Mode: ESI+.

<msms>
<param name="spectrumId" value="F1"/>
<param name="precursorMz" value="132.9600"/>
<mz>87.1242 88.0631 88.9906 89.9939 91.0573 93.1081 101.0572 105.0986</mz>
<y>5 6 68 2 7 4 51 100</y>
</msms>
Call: Reads as inorganic or metal-containing ion. A better scan would help confirm this. tR 11.0 min.

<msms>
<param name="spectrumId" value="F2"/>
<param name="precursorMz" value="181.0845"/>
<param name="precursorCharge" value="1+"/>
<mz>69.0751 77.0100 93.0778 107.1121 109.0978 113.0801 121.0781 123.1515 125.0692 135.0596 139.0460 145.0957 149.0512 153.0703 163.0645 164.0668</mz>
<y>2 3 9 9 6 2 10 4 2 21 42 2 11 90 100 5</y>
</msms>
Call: Best ion formula, uncertain: C10H13O3+. A better scan would help confirm this. Some main peaks are unassigned, so the spectrum may be mixed. tR 11.1 min.

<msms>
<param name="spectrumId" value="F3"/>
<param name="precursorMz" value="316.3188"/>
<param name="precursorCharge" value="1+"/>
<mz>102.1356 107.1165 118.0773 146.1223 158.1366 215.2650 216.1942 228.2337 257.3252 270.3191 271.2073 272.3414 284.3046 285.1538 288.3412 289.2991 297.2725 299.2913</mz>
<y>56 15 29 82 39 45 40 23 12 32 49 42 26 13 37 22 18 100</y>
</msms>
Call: Best ion formula, uncertain: C19H42NO2+. A better scan would help confirm this. Some main peaks are unassigned, so the spectrum may be mixed. tR 11.1 min.

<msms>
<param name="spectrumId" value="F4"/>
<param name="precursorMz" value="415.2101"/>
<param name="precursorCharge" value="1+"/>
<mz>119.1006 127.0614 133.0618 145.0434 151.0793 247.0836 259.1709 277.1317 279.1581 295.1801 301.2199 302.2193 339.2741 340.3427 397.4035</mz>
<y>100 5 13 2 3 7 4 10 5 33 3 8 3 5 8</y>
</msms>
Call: Best ion formula, uncertain: C24H31O6+. A better scan would help confirm this. Some main peaks are unassigned, so the spectrum may be mixed. tR 11.4 min.

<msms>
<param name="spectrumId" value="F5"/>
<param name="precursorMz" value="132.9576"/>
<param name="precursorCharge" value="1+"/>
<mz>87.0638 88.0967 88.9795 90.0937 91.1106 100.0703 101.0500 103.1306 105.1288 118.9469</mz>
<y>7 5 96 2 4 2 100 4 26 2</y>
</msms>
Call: Reads as inorganic or metal-containing ion. A better scan would help confirm this. tR 11.5 min.

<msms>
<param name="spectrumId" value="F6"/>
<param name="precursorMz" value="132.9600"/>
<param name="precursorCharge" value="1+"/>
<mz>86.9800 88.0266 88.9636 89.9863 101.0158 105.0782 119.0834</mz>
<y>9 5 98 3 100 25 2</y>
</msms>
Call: Reads as inorganic or metal-containing ion. A better scan would help confirm this. tR 11.6 min.

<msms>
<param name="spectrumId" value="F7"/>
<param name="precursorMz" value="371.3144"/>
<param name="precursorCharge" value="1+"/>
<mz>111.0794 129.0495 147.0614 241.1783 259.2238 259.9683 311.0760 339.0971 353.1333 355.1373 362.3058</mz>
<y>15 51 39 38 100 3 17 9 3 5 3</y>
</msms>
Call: Best ion formula, uncertain: C22H43O4+. A better scan would help confirm this. Some main peaks are unassigned, so the spectrum may be mixed. tR 11.7 min.

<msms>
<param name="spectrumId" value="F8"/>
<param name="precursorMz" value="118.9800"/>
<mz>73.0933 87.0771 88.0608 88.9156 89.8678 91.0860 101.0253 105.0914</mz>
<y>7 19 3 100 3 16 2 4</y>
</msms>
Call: Reads as inorganic or metal-containing ion. A better scan would help confirm this. tR 11.7 min.

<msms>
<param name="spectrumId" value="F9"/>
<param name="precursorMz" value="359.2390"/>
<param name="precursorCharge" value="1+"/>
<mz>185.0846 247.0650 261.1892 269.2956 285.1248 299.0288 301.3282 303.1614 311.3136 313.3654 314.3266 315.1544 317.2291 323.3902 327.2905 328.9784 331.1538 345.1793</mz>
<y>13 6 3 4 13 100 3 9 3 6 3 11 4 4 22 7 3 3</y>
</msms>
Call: Reads as siloxane background ion. A better scan would help confirm this. tR 11.8 min.

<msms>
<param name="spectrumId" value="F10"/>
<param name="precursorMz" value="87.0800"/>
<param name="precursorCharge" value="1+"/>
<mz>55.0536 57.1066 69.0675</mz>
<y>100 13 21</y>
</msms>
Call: Likely formula C5H10O ([M+H]+, ion C5H11O+). Class: Organooxygen compounds. A better scan would help confirm this. tR 11.8 min.
Ranked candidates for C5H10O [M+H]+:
- Pentanal, CCCCC=O (0.06)
- 2-Pentanone, CCCC(C)=O (0.05)
- Isovaleraldehyde, CC(C)CC=O (0.04)
- something else (0.85)
Annotated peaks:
- 55.0536 C4H7+ loss of CH4O

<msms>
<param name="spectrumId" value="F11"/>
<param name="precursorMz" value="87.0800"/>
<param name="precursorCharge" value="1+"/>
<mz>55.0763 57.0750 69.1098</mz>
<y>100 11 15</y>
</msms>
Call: The ion is C5H11O+. A better scan would help confirm this. Some main peaks are unassigned, so the spectrum may be mixed. tR 11.9 min.

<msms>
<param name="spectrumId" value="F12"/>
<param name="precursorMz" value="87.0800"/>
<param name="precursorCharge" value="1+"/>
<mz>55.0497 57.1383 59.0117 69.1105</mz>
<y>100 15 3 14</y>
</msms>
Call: The ion is C5H11O+. A better scan would help confirm this. Some main peaks are unassigned, so the spectrum may be mixed. tR 11.9 min.

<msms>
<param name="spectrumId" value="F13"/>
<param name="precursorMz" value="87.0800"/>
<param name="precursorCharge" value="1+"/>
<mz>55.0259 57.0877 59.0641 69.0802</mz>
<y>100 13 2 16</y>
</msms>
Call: Best ion formula, uncertain: C5H11O+. Some main peaks are unassigned, so the spectrum may be mixed. tR 11.9 min.

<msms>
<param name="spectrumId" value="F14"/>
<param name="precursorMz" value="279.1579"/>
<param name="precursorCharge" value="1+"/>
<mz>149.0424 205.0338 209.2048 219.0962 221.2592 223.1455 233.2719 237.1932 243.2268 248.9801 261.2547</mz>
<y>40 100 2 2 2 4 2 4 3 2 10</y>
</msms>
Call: Best ion formula, uncertain: C16H23O4+. A better scan would help confirm this. Some main peaks are unassigned, so the spectrum may be mixed. tR 11.9 min.

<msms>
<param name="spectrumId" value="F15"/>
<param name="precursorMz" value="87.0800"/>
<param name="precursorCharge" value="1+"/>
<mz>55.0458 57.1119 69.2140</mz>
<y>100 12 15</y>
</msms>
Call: The ion is C5H11O+. A better scan would help confirm this. Some main peaks are unassigned, so the spectrum may be mixed. tR 11.9 min.

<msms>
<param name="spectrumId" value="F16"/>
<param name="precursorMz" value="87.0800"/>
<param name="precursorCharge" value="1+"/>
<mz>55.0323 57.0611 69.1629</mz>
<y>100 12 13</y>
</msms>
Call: Best ion formula, uncertain: C5H11O+. A better scan would help confirm this. Some main peaks are unassigned, so the spectrum may be mixed. tR 11.9 min.

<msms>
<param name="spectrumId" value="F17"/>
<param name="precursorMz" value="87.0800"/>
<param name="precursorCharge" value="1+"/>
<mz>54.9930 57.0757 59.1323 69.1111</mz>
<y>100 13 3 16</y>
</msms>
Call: The ion is C5H11O+. A better scan would help confirm this. Some main peaks are unassigned, so the spectrum may be mixed. tR 12.0 min.

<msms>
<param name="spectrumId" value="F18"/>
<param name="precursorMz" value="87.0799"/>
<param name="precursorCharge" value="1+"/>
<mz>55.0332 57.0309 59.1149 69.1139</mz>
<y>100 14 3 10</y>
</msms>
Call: Best ion formula, uncertain: C5H11O+. Some main peaks are unassigned, so the spectrum may be mixed. tR 12.0 min.

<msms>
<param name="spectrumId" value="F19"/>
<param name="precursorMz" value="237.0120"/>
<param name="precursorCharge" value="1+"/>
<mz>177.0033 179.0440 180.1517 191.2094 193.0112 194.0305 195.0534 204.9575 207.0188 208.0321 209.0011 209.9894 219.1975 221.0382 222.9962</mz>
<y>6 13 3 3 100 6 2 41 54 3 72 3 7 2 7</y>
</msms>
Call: Reads as inorganic or metal-containing ion. A better scan would help confirm this. tR 12.0 min.

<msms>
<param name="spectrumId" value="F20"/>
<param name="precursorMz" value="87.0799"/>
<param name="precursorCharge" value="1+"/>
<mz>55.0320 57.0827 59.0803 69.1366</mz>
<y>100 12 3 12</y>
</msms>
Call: Best ion formula, uncertain: C5H11O+. A better scan would help confirm this. Some main peaks are unassigned, so the spectrum may be mixed. tR 12.0 min.

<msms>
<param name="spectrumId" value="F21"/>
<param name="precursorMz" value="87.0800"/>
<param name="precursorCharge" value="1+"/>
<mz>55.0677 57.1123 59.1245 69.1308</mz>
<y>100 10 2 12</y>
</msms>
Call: Best ion formula, uncertain: C5H11O+. A better scan would help confirm this. Some main peaks are unassigned, so the spectrum may be mixed. tR 12.1 min.

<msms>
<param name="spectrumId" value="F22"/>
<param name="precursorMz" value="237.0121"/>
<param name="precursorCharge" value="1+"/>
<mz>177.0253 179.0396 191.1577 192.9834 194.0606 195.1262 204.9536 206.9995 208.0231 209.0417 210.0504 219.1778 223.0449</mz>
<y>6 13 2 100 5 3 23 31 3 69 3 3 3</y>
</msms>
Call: Reads as inorganic or metal-containing ion. A better scan would help confirm this. tR 12.6 min.

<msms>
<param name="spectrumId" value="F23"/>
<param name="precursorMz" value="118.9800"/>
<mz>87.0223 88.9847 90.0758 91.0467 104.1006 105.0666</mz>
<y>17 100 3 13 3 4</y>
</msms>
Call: Reads as inorganic or metal-containing ion. A better scan would help confirm this. tR 12.7 min.

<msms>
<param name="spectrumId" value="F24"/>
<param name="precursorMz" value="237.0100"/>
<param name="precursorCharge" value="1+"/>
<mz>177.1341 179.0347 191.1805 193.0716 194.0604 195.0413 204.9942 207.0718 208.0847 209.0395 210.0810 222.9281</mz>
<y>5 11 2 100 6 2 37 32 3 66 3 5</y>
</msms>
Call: Reads as inorganic or metal-containing ion. A better scan would help confirm this. tR 13.1 min.

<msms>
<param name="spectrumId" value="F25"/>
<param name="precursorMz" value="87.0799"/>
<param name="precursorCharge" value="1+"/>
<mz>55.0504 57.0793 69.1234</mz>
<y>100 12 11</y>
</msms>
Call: The ion is C5H11O+. A better scan would help confirm this. Some main peaks are unassigned, so the spectrum may be mixed. tR 13.2 min.

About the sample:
Mass spectrometer: LTQ Orbitrap Velos (Thermo Scientific)
Sample metadata: run type: pooled QC
Study: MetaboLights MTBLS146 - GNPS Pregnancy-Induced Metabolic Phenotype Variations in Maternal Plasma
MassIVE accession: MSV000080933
